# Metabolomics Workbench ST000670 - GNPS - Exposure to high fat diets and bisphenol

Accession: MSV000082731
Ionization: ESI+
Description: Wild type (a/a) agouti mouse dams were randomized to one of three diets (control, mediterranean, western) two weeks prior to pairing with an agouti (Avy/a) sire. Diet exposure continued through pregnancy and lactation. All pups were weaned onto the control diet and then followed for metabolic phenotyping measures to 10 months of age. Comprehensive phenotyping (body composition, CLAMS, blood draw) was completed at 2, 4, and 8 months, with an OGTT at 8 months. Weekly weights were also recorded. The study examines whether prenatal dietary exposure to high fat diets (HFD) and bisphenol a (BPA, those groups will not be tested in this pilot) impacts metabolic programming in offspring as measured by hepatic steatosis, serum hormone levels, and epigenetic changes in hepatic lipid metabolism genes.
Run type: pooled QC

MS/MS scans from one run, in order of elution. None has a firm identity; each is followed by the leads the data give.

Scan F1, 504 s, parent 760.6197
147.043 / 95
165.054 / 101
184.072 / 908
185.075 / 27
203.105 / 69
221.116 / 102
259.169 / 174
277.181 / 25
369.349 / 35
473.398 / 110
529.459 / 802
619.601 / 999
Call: Ion formula probably C43H87NO7P+. Class: Glycerophospholipids.
Peak formulas, by exact mass: 147.043: C9H7O2+; 165.054: C9H9O3+; 184.072: C5H15NO4P+; 203.105: C13H15O2+; 221.116: C13H17O3+; 259.169: C17H23O2+; 619.601: C41H79O3+ (loss of C2H8NO4P)

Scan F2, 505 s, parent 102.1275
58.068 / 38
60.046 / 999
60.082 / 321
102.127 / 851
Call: Ion formula probably C6H16N+. Some main peaks are unassigned, so the spectrum may be mixed.

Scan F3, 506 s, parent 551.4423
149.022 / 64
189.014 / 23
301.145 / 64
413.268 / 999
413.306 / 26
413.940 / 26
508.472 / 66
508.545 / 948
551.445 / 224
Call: The ion is C35H60NaO3+. Another ion of the same compound would help confirm this. Some main peaks are unassigned, so the spectrum may be mixed.

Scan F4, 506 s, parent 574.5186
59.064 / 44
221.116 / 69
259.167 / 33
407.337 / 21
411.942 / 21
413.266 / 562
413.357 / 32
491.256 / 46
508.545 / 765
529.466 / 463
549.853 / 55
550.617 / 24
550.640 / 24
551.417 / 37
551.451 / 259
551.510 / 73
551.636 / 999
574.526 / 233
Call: The ion is C37H68NO3+. A better scan would help confirm this. Some main peaks are unassigned, so the spectrum may be mixed.

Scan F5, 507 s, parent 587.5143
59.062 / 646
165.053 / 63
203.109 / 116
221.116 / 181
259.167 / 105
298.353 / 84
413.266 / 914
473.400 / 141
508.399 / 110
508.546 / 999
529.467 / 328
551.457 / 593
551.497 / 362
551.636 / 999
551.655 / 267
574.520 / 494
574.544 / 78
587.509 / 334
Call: Ion formula probably C37H67N2O3+. Another ion of the same compound would help confirm this. Some main peaks are unassigned, so the spectrum may be mixed.

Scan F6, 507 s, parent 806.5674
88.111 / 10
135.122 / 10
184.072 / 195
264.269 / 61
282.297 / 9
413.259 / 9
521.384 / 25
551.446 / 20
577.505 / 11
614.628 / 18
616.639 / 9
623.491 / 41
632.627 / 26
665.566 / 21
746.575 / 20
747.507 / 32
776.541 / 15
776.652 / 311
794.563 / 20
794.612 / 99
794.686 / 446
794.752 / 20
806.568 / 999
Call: The ion is C46H81NO8P+.

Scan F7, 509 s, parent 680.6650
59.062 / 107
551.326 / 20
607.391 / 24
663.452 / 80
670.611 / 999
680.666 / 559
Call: Reads as inorganic or metal-containing ion. A better scan would help confirm this.

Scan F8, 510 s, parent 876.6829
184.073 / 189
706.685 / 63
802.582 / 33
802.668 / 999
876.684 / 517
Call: Ion formula probably C52H95NO7P+.

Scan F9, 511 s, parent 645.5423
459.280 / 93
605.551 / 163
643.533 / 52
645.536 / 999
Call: C39H74NaO5+; most likely C39H74O5 as [M+Na]+. No structure assigned. A better scan would help confirm this.

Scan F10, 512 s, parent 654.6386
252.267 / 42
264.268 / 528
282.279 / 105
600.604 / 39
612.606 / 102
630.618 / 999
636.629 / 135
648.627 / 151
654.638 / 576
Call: Ion formula probably C41H84NO4+.

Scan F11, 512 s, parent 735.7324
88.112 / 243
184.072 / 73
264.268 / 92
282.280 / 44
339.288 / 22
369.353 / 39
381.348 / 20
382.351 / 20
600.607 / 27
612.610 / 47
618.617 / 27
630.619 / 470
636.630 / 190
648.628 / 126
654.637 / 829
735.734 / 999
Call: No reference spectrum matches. Candidate ion formulas, none certain: C47H95N2O3+, score 0.16. Small ions: 88.112 C5H14N+.

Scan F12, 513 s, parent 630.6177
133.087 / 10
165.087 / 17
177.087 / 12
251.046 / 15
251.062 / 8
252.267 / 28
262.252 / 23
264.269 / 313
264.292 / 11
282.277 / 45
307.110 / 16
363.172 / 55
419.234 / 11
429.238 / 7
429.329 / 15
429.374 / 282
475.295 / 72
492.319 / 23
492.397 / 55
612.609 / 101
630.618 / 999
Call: The ion is C42H80NO2+.

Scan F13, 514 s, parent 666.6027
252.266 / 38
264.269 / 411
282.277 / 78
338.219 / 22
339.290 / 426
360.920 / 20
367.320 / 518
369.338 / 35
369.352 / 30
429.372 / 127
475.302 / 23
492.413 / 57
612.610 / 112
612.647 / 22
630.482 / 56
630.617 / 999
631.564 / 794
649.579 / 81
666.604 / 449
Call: The ion is C41H80NO5+. Class: Glycerolipids.
Peak formulas, by exact mass: 264.269: C18H34N+; 282.277: C18H36NO+; 339.290: C21H39O3+; 367.320: C23H43O3+; 631.564: C41H75O4+ (loss of H2O + NH3); 649.579: C41H77O5+ (loss of NH3); 666.604: C41H80NO5+ (precursor)

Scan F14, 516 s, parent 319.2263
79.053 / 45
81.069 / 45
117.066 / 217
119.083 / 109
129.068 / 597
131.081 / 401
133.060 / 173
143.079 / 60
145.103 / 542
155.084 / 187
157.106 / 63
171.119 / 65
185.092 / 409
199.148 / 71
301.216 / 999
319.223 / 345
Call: The ion is C20H31O3+. Some main peaks are unassigned, so the spectrum may be mixed.

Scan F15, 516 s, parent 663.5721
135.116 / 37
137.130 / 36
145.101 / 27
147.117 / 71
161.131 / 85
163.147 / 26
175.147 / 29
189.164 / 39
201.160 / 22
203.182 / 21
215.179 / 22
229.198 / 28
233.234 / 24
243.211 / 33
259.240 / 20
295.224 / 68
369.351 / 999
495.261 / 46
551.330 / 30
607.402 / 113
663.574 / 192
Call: C45H75O3+; most likely C45H74O3 as [M+H]+. No structure assigned. Class: Steroids and steroid derivatives.
Peak formulas, by exact mass: 147.117: C11H15+; 161.131: C12H17+; 369.351: C27H45+; 663.574: C45H75O3+ (precursor)
Candidates for C45H74O3 [M+H]+, with the chance of each: CCCCCc1oc(CCCCCCC(=O)OC2CCC3(C)C(=CCC4C3CCC3(C)C(C(C)CCCC(C)C)CCC43)C2)c(C)c1C (0.14); none of these (0.86)

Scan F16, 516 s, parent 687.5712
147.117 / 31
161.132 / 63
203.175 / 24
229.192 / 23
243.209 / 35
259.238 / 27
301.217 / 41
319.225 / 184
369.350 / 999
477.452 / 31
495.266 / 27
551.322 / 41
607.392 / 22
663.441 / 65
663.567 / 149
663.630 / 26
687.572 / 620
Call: C47H75O3+; most likely C47H74O3 as [M+H]+. No structure assigned. Class: Steroids and steroid derivatives. A better scan would help confirm this.
Peak formulas, by exact mass: 161.132: C12H17+; 301.217: C20H29O2+; 319.225: C20H31O3+; 369.350: C27H45+; 687.572: C47H75O3+ (precursor)
Candidates for C47H74O3 [M+H]+, with the chance of each: CCC(CCCC(CC)C(=O)CC(=O)OC1CCC2(C)C(=CCC3C2CCC2(C)C(C(C)CCCC(C)C)CCC32)C1)CCc1ccccc1 (0.10); CCC=CCC=CCC=CCC=CCC=CCC(CC(=O)O)OC1CCC2(C)C(=CCC3C2CCC2(C)C(C(C)CCCC(C)C)CCC32)C1 (0.03); none of these (0.87)

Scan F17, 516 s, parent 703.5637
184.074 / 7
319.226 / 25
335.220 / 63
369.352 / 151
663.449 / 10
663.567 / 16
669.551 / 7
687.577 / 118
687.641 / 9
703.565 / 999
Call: A weak lead: CE 18:2;O2, C45H76O4, [M+Na]+.
Peak formulas, by exact mass: 369.352: C27H45+; 703.565: C45H76NaO4+ (precursor)

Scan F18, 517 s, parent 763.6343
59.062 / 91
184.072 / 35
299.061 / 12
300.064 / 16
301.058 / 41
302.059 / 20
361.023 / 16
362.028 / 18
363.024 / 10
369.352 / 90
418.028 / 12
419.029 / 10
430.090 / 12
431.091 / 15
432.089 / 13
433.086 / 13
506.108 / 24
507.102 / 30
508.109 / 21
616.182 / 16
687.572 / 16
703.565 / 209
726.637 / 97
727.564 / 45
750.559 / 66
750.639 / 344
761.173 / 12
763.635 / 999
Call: Ion formula probably C49H83N2O4+. Another ion of the same compound would help confirm this.

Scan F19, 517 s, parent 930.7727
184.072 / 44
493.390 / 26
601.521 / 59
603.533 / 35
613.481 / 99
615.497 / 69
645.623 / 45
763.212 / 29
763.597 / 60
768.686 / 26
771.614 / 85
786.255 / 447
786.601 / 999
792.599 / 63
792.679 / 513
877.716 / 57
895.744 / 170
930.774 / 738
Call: C57H104NO8+; most likely C57H100O8 as [M+NH4]+. No structure assigned. Class: Glycerolipids. A better scan would help confirm this.
Peak formulas, by exact mass: 601.521: C39H69O4+; 613.481: C39H65O5+; 615.497: C39H67O5+; 771.614: C48H83O7+ (loss of C9H21NO); 786.601: C48H82O8+•; 792.679: C49H92O7+•; 895.744: C57H99O7+ (loss of H2O + NH3); 930.774: C57H104NO8+ (precursor)
